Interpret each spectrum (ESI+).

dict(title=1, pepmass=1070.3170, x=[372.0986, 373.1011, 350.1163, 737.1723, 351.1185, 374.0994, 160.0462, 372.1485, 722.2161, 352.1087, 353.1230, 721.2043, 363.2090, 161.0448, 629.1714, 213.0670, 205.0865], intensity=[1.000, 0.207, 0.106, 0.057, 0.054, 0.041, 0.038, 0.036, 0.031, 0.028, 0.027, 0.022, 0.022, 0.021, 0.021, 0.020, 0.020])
Tentative composition C48H57N9NaO12S3+. Eluted at 3.6 min.
Candidates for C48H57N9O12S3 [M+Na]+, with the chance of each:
- CC1(C)SC(C(NC(=O)C(N)c2ccccc2)C(=O)NC(C(=O)NC(C(=O)NC(C(=O)NC2C(=O)N3C2SC(C)(C)C3C(=O)O)c2ccccc2)C2NC(C(=O)O)C(C)(C)S2)c2ccccc2)NC1C(=O)O: 0.38
- other: 0.62

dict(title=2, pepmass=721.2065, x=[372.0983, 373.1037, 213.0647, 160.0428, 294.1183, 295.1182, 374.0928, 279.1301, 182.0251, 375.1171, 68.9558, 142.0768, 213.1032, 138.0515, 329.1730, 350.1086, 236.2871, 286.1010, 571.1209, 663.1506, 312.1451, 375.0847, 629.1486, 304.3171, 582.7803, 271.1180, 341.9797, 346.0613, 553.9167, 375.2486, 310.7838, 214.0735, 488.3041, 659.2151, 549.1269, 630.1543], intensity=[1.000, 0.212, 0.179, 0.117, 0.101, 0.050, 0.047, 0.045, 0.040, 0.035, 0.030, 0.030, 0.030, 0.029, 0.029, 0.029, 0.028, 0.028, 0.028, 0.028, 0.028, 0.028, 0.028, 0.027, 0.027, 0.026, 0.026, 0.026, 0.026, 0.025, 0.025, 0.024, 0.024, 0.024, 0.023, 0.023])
Tentative composition C32H38N6NaO8S2+. Likely class: Peptidomimetics. Eluted at 3.7 min.
Peaks:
- 160.0428: C6H10NO2S+
- 182.0251: C6H9NNaO2S+

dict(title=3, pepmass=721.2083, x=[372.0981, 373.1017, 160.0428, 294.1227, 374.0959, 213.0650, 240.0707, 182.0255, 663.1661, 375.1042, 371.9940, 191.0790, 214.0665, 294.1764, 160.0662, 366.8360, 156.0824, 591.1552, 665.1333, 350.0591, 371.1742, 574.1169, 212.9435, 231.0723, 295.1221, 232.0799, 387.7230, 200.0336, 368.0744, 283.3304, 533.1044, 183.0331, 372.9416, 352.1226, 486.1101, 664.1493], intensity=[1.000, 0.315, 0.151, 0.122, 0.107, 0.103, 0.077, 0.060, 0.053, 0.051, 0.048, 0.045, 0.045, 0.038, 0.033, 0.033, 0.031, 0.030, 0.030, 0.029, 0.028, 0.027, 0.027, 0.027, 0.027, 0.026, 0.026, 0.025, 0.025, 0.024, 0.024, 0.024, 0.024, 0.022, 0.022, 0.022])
Tentative composition C32H38N6NaO8S2+. Eluted at 3.6 min.
Peaks:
- 160.0428: C6H10NO2S+
- 191.0790: C8H12N2NaO2+

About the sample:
Acquired on: maXis
Sample metadata: method: C18 reversed-phase, positive ESI, maXis qTOF; run type: blank
Data set: Cross Sectional CF Sputum Samples
Accession: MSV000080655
